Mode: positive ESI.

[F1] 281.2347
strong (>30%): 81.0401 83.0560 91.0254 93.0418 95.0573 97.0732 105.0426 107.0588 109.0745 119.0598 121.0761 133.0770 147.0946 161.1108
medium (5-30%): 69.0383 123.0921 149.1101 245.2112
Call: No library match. Formula: undetermined. Fragments with one fitting formula: 123.0921 C7H11N2+, 121.0761 C7H9N2+. Elutes at 360 s.

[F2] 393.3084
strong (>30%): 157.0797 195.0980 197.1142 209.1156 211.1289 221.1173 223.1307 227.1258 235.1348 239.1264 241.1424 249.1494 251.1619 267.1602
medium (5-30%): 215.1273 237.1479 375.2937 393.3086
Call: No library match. Formula: undetermined. Elutes at 371 s.

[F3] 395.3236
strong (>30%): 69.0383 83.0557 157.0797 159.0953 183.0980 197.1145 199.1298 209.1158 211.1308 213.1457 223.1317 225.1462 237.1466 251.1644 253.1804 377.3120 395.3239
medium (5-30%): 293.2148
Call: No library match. Formula: undetermined. Mass differences fit H2O to 377.3120. Elutes at 352 s.

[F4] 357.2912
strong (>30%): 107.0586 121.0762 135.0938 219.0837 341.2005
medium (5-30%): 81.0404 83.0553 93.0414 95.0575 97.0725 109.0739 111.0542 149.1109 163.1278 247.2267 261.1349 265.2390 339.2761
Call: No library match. Formula: undetermined. Fragments with one fitting formula: 121.0762 C7H9N2+. Elutes at 364 s.

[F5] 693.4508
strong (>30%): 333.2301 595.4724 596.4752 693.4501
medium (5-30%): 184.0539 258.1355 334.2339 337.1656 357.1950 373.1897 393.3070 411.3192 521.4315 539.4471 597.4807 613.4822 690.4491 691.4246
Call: Tentative composition C39H66O8P+. A better scan would help confirm this. Elutes at 359 s.

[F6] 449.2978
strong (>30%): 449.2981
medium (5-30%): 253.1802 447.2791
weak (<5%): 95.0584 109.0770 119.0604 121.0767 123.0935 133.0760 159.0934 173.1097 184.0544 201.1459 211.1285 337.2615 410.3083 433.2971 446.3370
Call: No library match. Formula: undetermined. Fragments with one fitting formula: 133.0760 C8H9N2+, 119.0604 C7H7N2+. Elutes at 370 s.

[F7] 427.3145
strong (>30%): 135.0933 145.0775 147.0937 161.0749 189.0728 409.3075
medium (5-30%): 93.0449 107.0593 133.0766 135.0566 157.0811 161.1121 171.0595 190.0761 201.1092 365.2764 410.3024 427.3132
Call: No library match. Formula: undetermined. Fragments with one fitting formula: 93.0449 C5H5N2+. Elutes at 370 s.

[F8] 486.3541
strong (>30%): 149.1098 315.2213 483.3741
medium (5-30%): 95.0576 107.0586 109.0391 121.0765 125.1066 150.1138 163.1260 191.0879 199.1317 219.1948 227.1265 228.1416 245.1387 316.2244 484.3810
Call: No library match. Formula: undetermined. Fragments with one fitting formula: 125.1066 C7H13N2+, 121.0765 C7H9N2+, 109.0391 C5H5N2O+. Elutes at 376 s.

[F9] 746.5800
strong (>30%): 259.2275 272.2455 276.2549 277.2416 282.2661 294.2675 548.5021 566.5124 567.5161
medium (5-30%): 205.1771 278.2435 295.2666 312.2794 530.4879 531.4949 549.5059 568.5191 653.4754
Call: Tentatively the lipid HexCer 35:1;O4 (C41H79NO10, [M+H]+). Elutes at 391 s.

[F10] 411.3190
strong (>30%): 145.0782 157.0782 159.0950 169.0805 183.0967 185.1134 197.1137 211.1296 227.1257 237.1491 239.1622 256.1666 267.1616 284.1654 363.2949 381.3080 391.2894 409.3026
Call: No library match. Formula: undetermined. Mass differences fit CH2O to 381.3080. Elutes at 356 s.

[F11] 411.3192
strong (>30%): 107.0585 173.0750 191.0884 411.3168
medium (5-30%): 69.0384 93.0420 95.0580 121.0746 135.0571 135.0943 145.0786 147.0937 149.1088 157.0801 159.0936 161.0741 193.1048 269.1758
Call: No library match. Formula: undetermined. Elutes at 389 s.

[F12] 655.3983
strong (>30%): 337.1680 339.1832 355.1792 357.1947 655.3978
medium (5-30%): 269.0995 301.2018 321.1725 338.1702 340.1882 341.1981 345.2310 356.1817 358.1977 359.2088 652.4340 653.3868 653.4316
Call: Tentative composition C40H56NaO6+. A better scan would help confirm this. Some main peaks are unassigned, so the spectrum may be mixed. Elutes at 374 s.

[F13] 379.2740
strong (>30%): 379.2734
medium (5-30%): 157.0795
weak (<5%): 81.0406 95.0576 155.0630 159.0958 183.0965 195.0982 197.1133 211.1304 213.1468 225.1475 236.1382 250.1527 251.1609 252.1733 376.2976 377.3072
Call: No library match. Formula: undetermined. Elutes at 361 s.

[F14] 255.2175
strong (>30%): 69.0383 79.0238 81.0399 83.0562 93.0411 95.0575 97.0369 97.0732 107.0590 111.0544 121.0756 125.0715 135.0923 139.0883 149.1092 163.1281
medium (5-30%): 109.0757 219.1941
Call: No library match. Formula: undetermined. Fragments with one fitting formula: 125.0715 C6H9N2O+, 109.0757 C6H9N2+. Elutes at 354 s.

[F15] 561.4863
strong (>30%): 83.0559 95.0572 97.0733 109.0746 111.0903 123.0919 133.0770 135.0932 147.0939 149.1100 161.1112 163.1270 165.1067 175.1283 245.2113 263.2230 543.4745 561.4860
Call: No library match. Formula: undetermined. Mass differences fit H2O to 543.4745. Fragments with one fitting formula: 123.0919 C7H11N2+. Elutes at 360 s.

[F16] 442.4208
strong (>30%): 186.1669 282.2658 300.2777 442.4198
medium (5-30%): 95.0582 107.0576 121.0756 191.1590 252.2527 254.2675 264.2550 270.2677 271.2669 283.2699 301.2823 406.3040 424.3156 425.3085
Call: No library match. Formula: undetermined. Fragments with one fitting formula: 121.0756 C7H9N2+. Elutes at 382 s.

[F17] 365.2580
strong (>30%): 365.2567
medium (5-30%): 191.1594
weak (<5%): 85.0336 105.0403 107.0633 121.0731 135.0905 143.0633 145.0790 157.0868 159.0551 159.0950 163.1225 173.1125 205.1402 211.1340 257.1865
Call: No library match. Formula: undetermined. Fragments with one fitting formula: 163.1225 C10H15N2+, 157.0868 C8H13O3+. Elutes at 355 s.

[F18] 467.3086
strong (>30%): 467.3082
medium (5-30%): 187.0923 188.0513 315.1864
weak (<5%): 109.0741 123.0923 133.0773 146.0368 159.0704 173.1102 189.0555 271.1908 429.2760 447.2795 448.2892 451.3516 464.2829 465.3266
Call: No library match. Formula: undetermined. Fragments with one fitting formula: 123.0923 C7H11N2+. Elutes at 365 s.

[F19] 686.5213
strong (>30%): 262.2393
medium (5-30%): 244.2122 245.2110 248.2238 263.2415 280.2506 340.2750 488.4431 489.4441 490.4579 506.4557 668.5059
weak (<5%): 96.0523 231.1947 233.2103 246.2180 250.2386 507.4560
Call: Ion formula C38H72NO9+; adduct and structure open. Elutes at 391 s.

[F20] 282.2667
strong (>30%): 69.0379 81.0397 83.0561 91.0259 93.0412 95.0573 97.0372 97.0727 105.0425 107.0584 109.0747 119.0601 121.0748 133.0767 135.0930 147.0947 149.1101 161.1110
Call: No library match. Formula: undetermined. Elutes at 359 s.

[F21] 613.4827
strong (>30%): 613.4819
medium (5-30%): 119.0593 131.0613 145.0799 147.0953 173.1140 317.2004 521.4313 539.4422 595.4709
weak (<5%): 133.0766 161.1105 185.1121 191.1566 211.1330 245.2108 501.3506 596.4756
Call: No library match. Formula: undetermined. Mass differences fit H2O to 595.4709. Elutes at 388 s.

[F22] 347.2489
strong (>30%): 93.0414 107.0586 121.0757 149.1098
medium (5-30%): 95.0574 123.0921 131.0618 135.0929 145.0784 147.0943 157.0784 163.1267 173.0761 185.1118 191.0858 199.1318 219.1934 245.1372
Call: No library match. Formula: undetermined. Fragments with one fitting formula: 123.0921 C7H11N2+, 121.0757 C7H9N2+. Elutes at 378 s.

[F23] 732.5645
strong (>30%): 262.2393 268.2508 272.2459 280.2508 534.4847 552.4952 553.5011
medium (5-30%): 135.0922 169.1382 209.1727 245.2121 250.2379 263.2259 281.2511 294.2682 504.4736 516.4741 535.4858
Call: Tentative composition C40H78NO10+. A better scan would help confirm this. Elutes at 381 s.

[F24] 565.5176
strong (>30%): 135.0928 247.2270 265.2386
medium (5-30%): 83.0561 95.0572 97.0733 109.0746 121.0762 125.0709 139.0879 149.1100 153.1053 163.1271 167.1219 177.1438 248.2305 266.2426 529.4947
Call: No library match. Formula: undetermined. Mass differences fit 2 H2O to 529.4947. Fragments with one fitting formula: 121.0762 C7H9N2+. Elutes at 378 s.

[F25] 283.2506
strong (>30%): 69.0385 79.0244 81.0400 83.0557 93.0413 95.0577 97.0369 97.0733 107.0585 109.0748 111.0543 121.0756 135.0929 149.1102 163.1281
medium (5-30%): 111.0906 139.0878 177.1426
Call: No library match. Formula: undetermined. Elutes at 377 s.

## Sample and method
Source given for the study: Several mushrooms species
Acquired on: impact HD
Setting: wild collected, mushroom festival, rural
Material: mushroom fruiting body tissue
Extract: methanol
Study: Mount Pisgah Mushrooms 2019 Samples
